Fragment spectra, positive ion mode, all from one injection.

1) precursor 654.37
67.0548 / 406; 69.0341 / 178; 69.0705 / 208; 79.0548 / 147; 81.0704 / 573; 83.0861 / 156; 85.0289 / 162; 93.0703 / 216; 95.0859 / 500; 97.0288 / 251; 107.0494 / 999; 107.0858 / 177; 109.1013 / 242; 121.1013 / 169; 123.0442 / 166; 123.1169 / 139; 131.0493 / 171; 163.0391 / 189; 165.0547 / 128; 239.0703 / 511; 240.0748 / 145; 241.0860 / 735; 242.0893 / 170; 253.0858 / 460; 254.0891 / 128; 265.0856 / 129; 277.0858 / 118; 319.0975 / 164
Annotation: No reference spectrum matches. Formula: undetermined. Low-mass fragments fit 123.0442 C7H7O2+, 109.1013 C8H13+, 107.0858 C8H11+, 107.0494 C7H7O+, 97.0288 C5H5O2+, 95.0859 C7H11+, 93.0703 C7H9+, 85.0289 C4H5O2+, 83.0861 C6H11+, 81.0704 C6H9+, 79.0548 C6H7+, 69.0705 C5H9+, 69.0341 C4H5O+, 67.0548 C5H7+. Elutes at 392 s.

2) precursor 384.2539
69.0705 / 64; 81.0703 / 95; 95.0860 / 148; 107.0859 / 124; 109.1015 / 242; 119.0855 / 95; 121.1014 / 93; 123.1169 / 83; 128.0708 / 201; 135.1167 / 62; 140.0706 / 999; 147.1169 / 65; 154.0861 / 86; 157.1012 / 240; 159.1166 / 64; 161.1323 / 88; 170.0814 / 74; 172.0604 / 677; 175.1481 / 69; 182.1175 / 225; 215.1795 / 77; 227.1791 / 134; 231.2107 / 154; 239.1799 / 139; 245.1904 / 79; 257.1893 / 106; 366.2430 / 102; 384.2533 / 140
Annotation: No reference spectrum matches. Formula: undetermined. Low-mass fragments fit 161.1323 C12H17+, 159.1166 C12H15+, 157.1012 C12H13+, 147.1169 C11H15+, 128.0708 C6H10NO2+, 119.0855 C9H11+, 109.1015 C8H13+, 107.0859 C8H11+, 95.0860 C7H11+, 81.0703 C6H9+, 69.0705 C5H9+. Elutes at 413 s.

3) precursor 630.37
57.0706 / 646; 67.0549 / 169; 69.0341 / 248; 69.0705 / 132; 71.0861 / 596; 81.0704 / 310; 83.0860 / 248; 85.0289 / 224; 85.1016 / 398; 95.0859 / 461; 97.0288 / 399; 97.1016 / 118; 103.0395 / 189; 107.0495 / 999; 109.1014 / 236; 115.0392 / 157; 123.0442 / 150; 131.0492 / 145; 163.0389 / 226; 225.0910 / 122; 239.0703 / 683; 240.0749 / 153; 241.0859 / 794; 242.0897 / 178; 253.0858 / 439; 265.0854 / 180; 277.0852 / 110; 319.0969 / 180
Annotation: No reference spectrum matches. Formula: undetermined. Low-mass fragments fit 123.0442 C7H7O2+, 115.0392 C5H7O3+, 109.1014 C8H13+, 107.0495 C7H7O+, 103.0395 C4H7O3+, 97.1016 C7H13+, 97.0288 C5H5O2+, 95.0859 C7H11+, 85.1016 C6H13+, 85.0289 C4H5O2+, 83.0860 C6H11+, 81.0704 C6H9+, 71.0861 C5H11+, 69.0705 C5H9+, 69.0341 C4H5O+, 67.0549 C5H7+, 57.0706 C4H9+. Elutes at 411 s.

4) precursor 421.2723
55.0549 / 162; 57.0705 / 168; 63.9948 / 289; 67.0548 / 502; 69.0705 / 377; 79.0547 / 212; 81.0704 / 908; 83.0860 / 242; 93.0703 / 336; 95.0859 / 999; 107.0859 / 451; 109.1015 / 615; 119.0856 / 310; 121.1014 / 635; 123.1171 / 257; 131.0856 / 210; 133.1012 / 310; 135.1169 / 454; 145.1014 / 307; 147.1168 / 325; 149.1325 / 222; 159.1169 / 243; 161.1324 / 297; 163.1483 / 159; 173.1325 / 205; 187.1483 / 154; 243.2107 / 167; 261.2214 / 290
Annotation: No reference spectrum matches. Formula: undetermined. Low-mass fragments fit 173.1325 C13H17+, 163.1483 C12H19+, 161.1324 C12H17+, 159.1169 C12H15+, 149.1325 C11H17+, 147.1168 C11H15+, 145.1014 C11H13+, 131.0856 C10H11+, 119.0856 C9H11+, 109.1015 C8H13+, 107.0859 C8H11+, 95.0859 C7H11+, 93.0703 C7H9+, 83.0860 C6H11+, 81.0704 C6H9+, 79.0547 C6H7+, 69.0705 C5H9+, 67.0548 C5H7+, 57.0705 C4H9+, 55.0549 C4H7+. Elutes at 401 s.

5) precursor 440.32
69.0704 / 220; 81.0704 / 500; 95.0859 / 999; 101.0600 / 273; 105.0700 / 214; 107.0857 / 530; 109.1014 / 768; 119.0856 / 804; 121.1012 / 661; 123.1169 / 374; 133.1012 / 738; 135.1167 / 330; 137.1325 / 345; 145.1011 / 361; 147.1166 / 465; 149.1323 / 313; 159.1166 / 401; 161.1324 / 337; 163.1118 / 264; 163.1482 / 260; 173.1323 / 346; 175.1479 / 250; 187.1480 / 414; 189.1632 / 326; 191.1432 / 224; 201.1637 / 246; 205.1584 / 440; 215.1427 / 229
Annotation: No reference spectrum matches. Formula: undetermined. Low-mass fragments fit 173.1323 C13H17+, 163.1482 C12H19+, 161.1324 C12H17+, 159.1166 C12H15+, 149.1323 C11H17+, 147.1166 C11H15+, 145.1011 C11H13+, 137.1325 C10H17+, 119.0856 C9H11+, 109.1014 C8H13+, 107.0857 C8H11+, 105.0700 C8H9+, 101.0600 C5H9O2+, 95.0859 C7H11+, 81.0704 C6H9+, 69.0704 C5H9+. Elutes at 384 s.

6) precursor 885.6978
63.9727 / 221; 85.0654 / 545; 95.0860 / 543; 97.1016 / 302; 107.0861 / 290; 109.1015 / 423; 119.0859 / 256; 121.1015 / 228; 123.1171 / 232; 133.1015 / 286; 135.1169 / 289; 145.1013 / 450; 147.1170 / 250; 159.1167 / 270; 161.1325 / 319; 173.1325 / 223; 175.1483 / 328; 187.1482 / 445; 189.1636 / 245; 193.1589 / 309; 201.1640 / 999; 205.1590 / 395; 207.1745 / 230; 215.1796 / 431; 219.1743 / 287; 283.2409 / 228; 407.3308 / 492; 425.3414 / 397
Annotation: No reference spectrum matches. Formula: undetermined. Low-mass fragments fit 173.1325 C13H17+, 161.1325 C12H17+, 159.1167 C12H15+, 147.1170 C11H15+, 145.1013 C11H13+, 119.0859 C9H11+, 109.1015 C8H13+, 107.0861 C8H11+, 97.1016 C7H13+, 95.0860 C7H11+, 85.0654 C5H9O+. Elutes at 466 s.

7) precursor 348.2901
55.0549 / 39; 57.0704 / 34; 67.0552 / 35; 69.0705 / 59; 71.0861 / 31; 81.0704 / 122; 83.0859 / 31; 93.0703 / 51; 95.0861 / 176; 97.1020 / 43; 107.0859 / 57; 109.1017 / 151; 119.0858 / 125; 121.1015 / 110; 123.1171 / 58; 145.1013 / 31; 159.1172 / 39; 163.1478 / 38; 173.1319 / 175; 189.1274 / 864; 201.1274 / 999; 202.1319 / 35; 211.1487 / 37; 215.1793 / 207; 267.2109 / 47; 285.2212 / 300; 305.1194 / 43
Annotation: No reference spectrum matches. Formula: undetermined. Low-mass fragments fit 173.1319 C13H17+, 119.0858 C9H11+, 109.1017 C8H13+, 107.0859 C8H11+, 95.0861 C7H11+, 93.0703 C7H9+, 81.0704 C6H9+, 69.0705 C5H9+. Elutes at 402 s.

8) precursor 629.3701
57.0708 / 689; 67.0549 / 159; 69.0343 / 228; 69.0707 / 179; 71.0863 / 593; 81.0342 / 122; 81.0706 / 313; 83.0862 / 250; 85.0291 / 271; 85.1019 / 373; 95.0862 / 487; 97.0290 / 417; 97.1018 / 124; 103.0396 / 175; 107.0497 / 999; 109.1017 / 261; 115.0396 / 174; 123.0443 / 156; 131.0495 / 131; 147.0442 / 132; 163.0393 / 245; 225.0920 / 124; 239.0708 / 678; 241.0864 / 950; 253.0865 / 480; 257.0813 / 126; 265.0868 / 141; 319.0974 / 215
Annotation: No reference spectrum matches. Formula: undetermined. Low-mass fragments fit 123.0443 C7H7O2+, 115.0396 C5H7O3+, 109.1017 C8H13+, 107.0497 C7H7O+, 103.0396 C4H7O3+, 97.1018 C7H13+, 97.0290 C5H5O2+, 95.0862 C7H11+, 85.1019 C6H13+, 85.0291 C4H5O2+, 83.0862 C6H11+, 81.0706 C6H9+, 81.0342 C5H5O+, 71.0863 C5H11+, 69.0707 C5H9+, 69.0343 C4H5O+, 67.0549 C5H7+, 57.0708 C4H9+. Elutes at 410 s.

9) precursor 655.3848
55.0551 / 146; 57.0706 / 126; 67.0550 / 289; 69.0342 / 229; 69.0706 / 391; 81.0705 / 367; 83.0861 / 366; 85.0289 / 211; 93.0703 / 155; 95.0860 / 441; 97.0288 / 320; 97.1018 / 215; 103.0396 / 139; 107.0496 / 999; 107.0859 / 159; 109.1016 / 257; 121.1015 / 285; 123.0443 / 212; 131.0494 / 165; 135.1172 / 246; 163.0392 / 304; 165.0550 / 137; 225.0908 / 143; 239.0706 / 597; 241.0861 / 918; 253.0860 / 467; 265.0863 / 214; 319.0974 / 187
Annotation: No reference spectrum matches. Formula: undetermined. Low-mass fragments fit 123.0443 C7H7O2+, 109.1016 C8H13+, 107.0859 C8H11+, 107.0496 C7H7O+, 103.0396 C4H7O3+, 97.1018 C7H13+, 97.0288 C5H5O2+, 95.0860 C7H11+, 93.0703 C7H9+, 85.0289 C4H5O2+, 83.0861 C6H11+, 81.0705 C6H9+, 69.0706 C5H9+, 69.0342 C4H5O+, 67.0550 C5H7+, 57.0706 C4H9+, 55.0551 C4H7+. Elutes at 418 s.

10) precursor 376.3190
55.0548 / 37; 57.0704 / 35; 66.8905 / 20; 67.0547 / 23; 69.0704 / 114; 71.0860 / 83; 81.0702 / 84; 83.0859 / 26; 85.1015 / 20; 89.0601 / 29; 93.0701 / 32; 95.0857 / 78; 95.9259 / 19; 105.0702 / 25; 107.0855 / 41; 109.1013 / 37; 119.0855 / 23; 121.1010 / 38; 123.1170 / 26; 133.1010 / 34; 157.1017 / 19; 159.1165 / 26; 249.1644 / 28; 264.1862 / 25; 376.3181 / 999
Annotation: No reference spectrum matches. Formula: undetermined. Low-mass fragments fit 159.1165 C12H15+, 157.1017 C12H13+, 119.0855 C9H11+, 109.1013 C8H13+, 107.0855 C8H11+, 105.0702 C8H9+, 95.0857 C7H11+, 93.0701 C7H9+, 89.0601 C4H9O2+, 85.1015 C6H13+, 83.0859 C6H11+, 81.0702 C6H9+, 71.0860 C5H11+, 69.0704 C5H9+, 67.0547 C5H7+, 57.0704 C4H9+, 55.0548 C4H7+. Commonly read as 89.0601 (polyethylene glycol unit), though other structures fit. Elutes at 404 s.

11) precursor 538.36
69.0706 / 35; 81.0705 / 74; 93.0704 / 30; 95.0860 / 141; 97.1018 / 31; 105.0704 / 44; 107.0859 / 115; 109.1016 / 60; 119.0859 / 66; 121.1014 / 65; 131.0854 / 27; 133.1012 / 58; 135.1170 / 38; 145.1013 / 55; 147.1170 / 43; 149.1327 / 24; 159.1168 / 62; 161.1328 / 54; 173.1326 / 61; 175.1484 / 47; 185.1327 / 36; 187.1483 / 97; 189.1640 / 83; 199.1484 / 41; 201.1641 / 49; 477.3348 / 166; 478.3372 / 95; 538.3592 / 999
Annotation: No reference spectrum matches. Formula: undetermined. Low-mass fragments fit 173.1326 C13H17+, 161.1328 C12H17+, 159.1168 C12H15+, 149.1327 C11H17+, 147.1170 C11H15+, 145.1013 C11H13+, 131.0854 C10H11+, 119.0859 C9H11+, 109.1016 C8H13+, 107.0859 C8H11+, 105.0704 C8H9+, 97.1018 C7H13+, 95.0860 C7H11+, 93.0704 C7H9+, 81.0705 C6H9+, 69.0706 C5H9+. Elutes at 418 s.

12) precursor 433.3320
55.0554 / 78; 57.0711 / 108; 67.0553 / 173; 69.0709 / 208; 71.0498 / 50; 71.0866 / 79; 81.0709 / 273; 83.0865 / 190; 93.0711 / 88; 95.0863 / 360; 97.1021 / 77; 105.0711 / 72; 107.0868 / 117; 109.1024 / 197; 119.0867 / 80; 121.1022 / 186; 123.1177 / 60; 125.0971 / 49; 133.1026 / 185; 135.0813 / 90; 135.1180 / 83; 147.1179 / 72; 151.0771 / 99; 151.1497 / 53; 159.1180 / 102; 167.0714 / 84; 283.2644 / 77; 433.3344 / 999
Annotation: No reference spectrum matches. Formula: undetermined. Low-mass fragments fit 167.0714 C9H11O3+, 135.0813 C9H11O+, 125.0971 C8H13O+, 97.1021 C7H13+, 95.0863 C7H11+, 71.0498 C4H7O+. Elutes at 473 s.

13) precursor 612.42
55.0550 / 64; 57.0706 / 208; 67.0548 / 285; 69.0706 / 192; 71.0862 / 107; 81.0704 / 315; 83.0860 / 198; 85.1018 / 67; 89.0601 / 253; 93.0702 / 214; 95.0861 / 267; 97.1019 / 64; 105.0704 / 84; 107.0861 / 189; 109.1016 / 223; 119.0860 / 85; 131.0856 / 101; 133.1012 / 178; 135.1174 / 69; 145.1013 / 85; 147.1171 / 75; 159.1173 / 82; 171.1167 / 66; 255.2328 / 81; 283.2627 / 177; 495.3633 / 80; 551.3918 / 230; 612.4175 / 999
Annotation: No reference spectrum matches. Formula: undetermined. Low-mass fragments fit 171.1167 C13H15+, 159.1173 C12H15+, 147.1171 C11H15+, 145.1013 C11H13+, 131.0856 C10H11+, 119.0860 C9H11+, 109.1016 C8H13+, 107.0861 C8H11+, 105.0704 C8H9+, 97.1019 C7H13+, 95.0861 C7H11+, 93.0702 C7H9+, 89.0601 C4H9O2+, 85.1018 C6H13+, 83.0860 C6H11+, 81.0704 C6H9+, 71.0862 C5H11+, 69.0706 C5H9+, 67.0548 C5H7+, 57.0706 C4H9+, 55.0550 C4H7+. Commonly read as 89.0601 (polyethylene glycol unit), though other structures fit. Elutes at 464 s.

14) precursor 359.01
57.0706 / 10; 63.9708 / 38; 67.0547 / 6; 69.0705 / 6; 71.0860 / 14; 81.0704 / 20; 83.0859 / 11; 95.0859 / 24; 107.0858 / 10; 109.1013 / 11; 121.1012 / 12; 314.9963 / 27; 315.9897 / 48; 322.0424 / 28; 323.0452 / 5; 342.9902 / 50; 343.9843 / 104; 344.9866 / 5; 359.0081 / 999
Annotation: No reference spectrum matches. Formula: undetermined. Low-mass fragments fit 109.1013 C8H13+, 107.0858 C8H11+, 95.0859 C7H11+, 83.0859 C6H11+, 81.0704 C6H9+, 71.0860 C5H11+, 69.0705 C5H9+, 67.0547 C5H7+, 57.0706 C4H9+. Elutes at 382 s.

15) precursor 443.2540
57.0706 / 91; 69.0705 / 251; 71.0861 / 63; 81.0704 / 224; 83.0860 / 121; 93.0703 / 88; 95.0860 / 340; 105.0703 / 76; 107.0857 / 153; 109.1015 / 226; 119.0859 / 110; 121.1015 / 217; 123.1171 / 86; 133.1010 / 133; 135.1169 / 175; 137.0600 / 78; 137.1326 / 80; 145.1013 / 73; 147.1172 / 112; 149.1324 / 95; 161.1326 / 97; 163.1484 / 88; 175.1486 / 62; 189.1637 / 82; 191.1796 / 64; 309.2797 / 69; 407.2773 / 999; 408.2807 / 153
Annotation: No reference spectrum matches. Formula: undetermined. Low-mass fragments fit 163.1484 C12H19+, 161.1326 C12H17+, 149.1324 C11H17+, 147.1172 C11H15+, 145.1013 C11H13+, 137.1326 C10H17+, 119.0859 C9H11+, 109.1015 C8H13+, 107.0857 C8H11+, 105.0703 C8H9+, 95.0860 C7H11+, 93.0703 C7H9+, 83.0860 C6H11+, 81.0704 C6H9+, 71.0861 C5H11+, 69.0705 C5H9+, 57.0706 C4H9+. Elutes at 401 s.

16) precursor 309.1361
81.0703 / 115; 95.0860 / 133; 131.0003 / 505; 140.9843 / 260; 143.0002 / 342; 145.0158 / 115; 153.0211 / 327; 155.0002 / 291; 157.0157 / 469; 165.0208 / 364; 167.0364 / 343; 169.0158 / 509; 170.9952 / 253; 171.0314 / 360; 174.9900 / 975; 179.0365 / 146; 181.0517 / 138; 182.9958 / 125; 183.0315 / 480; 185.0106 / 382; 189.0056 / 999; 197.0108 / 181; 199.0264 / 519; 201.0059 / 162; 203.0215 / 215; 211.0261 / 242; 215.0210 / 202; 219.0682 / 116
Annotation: Probably not a sample metabolite as such: nickel adduct ion, NiC16H27O2+. (p = 0.67). Elutes at 403 s.

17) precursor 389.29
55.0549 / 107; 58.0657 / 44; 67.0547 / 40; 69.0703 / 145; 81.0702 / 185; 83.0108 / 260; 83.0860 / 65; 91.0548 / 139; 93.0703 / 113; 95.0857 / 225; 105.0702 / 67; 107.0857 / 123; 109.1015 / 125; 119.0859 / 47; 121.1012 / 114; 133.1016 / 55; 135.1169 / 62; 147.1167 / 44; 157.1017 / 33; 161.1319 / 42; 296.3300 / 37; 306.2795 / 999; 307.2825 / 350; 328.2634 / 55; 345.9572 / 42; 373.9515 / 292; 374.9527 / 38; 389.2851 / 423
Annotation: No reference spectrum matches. Formula: undetermined. Low-mass fragments fit 109.1015 C8H13+, 107.0857 C8H11+, 105.0702 C8H9+, 95.0857 C7H11+, 93.0703 C7H9+, 91.0548 C7H7+, 83.0860 C6H11+, 81.0702 C6H9+, 69.0703 C5H9+, 55.0549 C4H7+. Elutes at 424 s.

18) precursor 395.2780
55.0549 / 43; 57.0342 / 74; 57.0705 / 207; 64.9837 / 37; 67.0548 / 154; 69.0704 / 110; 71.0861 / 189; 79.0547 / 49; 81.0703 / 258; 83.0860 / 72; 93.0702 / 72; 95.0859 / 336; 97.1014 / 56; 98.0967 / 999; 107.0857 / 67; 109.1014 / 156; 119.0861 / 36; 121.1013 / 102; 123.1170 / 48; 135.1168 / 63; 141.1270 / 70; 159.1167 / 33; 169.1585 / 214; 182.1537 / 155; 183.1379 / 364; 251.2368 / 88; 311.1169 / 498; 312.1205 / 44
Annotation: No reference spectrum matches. Formula: undetermined. Low-mass fragments fit 109.1014 C8H13+, 107.0857 C8H11+, 98.0967 C6H12N+, 97.1014 C7H13+, 95.0859 C7H11+, 93.0702 C7H9+, 83.0860 C6H11+, 81.0703 C6H9+, 71.0861 C5H11+, 69.0704 C5H9+, 67.0548 C5H7+, 57.0705 C4H9+, 57.0342 C3H5O+. Elutes at 389 s.

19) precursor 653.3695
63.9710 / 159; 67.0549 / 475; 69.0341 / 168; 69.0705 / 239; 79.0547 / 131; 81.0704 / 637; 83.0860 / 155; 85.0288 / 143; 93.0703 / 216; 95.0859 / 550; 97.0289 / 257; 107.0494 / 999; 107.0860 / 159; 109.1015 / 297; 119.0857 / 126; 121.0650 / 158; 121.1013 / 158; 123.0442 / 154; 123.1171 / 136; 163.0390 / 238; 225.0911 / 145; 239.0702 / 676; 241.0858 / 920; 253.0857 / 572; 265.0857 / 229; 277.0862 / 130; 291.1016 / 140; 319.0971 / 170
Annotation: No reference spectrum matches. Formula: undetermined. Low-mass fragments fit 123.0442 C7H7O2+, 121.0650 C8H9O+, 119.0857 C9H11+, 109.1015 C8H13+, 107.0860 C8H11+, 107.0494 C7H7O+, 97.0289 C5H5O2+, 95.0859 C7H11+, 93.0703 C7H9+, 85.0288 C4H5O2+, 83.0860 C6H11+, 81.0704 C6H9+, 79.0547 C6H7+, 69.0705 C5H9+, 69.0341 C4H5O+, 67.0549 C5H7+. Elutes at 391 s.

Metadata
Source: Euphorbiaceae
Instrument: Q-Exactive Plus
Preparation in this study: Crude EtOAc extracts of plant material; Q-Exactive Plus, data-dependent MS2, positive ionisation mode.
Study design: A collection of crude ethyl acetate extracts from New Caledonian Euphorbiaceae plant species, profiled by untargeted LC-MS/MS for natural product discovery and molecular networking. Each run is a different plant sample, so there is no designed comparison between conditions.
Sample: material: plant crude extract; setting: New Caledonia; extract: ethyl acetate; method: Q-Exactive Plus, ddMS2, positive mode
Title: New Caledonian Euphorbiaceae part1
